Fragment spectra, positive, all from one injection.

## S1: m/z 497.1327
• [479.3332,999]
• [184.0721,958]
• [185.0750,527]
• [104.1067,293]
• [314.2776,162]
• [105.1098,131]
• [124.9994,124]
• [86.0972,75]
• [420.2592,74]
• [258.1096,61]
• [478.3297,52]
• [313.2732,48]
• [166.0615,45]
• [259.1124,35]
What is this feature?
Fragments with one fitting formula: 104.1067 C5H14NO+, 86.0972 C5H12N+. Often a marker: 104.1067 (choline); isomers are possible. Formula: undetermined. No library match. RT = 1.6 min

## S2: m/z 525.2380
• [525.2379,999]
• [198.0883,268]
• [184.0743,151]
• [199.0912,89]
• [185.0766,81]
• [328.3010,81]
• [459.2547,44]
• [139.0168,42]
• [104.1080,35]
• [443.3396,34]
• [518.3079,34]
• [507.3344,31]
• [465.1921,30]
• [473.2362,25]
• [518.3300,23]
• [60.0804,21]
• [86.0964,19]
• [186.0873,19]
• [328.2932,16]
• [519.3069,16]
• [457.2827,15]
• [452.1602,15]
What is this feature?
Fragments with one fitting formula: 86.0964 C5H12N+, 60.0804 C3H10N+. Formula: undetermined. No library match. RT = 2.0 min

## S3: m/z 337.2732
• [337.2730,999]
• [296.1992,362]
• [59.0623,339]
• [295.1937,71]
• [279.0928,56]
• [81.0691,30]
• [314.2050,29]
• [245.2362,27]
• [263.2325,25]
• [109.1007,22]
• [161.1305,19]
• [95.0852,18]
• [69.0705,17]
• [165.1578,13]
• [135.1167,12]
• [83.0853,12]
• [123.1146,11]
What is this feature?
Fragments with one fitting formula: 109.1007 C8H13+, 81.0691 C6H9+. Formula: undetermined. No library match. RT = 2.3 min

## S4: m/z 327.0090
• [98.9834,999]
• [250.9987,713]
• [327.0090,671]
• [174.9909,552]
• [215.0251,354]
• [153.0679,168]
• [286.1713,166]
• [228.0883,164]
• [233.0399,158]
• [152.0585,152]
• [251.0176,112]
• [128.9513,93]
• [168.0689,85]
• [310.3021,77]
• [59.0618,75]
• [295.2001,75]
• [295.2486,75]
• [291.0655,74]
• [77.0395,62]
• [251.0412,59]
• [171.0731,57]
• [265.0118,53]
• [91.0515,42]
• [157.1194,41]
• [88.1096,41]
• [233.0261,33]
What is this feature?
Likely formula C9H18Cl3O4P ([M+H]+, ion C9H19Cl3O4P+). Class: Organic phosphoric acids and derivatives. (p = 0.84). RT = 3.1 min.
Ranked candidates for C9H18Cl3O4P [M+H]+: Tris(1-chloro-2-propyl)phosphate, CC(CCl)OP(=O)(OC(C)CCl)OC(C)CCl 28%; Tris(3-chloropropyl) phosphate, O=P(OCCCCl)(OCCCCl)OCCCCl 3%; none of these 69%
Assigned peaks: 77.0395: C6H5+; 327.0090: C9H19Cl3O4P+ precursor

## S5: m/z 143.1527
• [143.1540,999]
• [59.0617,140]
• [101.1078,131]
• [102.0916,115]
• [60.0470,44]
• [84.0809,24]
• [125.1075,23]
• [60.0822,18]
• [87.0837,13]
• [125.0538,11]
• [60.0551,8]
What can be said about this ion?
Fragments with one fitting formula: 84.0809 C5H10N+. Often a marker: 84.0809 (lysine or pipecolate immonium); isomers are possible. Formula: undetermined. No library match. RT = 3.2 min

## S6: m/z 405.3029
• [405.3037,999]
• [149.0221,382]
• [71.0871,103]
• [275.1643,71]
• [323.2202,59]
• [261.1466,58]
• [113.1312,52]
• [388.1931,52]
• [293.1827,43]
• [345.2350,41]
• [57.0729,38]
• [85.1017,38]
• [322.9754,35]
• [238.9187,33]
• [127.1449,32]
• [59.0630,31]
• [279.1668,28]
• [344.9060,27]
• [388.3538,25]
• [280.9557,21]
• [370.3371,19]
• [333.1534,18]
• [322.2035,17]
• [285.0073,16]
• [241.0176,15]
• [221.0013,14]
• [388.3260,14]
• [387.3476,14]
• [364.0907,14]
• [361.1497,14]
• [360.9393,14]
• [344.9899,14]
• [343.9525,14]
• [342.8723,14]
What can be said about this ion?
Fragments with one fitting formula: 113.1312 C8H17+, 85.1017 C6H13+. Formula candidates: C25H41O4+ (40% of fragment height). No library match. RT = 4.5 min

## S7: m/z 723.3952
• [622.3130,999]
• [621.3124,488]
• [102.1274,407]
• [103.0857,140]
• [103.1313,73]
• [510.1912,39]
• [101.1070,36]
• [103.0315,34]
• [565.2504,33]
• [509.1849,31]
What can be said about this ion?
Fragments with one fitting formula: 103.0857 C4H11N2O+, 102.1274 C6H16N+. Formula: undetermined. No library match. RT = 4.9 min

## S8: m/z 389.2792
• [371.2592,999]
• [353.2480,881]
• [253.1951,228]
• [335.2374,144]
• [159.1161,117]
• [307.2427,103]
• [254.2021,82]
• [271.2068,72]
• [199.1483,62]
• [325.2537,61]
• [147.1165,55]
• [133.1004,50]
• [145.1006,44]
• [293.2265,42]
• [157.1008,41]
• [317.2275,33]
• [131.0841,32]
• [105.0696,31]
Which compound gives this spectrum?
Fragments with one fitting formula: 159.1161 C12H15+, 147.1165 C11H15+, 133.1004 C10H13+. Formula: undetermined. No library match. RT = 4.9 min

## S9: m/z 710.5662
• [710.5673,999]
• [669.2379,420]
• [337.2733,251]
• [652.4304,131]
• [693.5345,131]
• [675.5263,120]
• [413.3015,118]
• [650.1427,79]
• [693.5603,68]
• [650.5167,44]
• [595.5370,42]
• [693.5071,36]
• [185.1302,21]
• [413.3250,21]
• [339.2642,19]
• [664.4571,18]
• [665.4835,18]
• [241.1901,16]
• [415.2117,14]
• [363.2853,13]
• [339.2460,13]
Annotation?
Losses from the precursor: NH3 to 693.5345, H2O + NH3 to 675.5263. Formula: undetermined. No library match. RT = 7.6 min

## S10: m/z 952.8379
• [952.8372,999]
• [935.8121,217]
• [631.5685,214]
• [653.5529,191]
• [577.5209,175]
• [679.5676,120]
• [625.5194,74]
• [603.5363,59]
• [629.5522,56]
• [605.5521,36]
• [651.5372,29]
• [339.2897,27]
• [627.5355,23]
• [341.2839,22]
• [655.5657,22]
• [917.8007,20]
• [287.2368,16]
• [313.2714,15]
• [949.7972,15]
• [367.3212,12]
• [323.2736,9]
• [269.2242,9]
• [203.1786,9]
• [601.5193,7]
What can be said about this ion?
Composition C61H110NO6+; not identified further. Class: Glycerolipids. (p = 1.00). RT = 10.7 min.
Assigned peaks: 203.1786: C15H23+; 269.2242: C20H29+; 287.2368: C20H31O+; 313.2714: C19H37O3+; 323.2736: C24H35+; 339.2897: C21H39O3+; 341.2839: C24H37O+; 367.3212: C23H43O3+; 625.5194: C41H69O4+; 627.5355: C41H71O4+; 629.5522: C41H73O4+; 651.5372: C43H71O4+; 653.5529: C43H73O4+; 655.5657: C43H75O4+; 679.5676: C45H75O4+; 952.8372: C61H110NO6+ precursor

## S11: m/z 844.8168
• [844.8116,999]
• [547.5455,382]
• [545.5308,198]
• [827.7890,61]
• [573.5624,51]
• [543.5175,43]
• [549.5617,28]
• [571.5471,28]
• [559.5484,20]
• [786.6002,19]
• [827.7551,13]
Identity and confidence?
Ion formula probably C55H106NO4+. This ion alone may not settle the call. (p = 0.62). RT = 11.1 min.
Assigned peaks: 545.5308: C37H69O2+; 547.5455: C37H71O2+; 549.5617: C37H73O2+; 571.5471: C39H71O2+; 573.5624: C39H73O2+; 844.8116: C55H106NO4+ precursor

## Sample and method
Organism: Mus musculus
Strain: C57BL/6
Time: 16 weeks of age
Treatment: control diet
Material: plasma
Study: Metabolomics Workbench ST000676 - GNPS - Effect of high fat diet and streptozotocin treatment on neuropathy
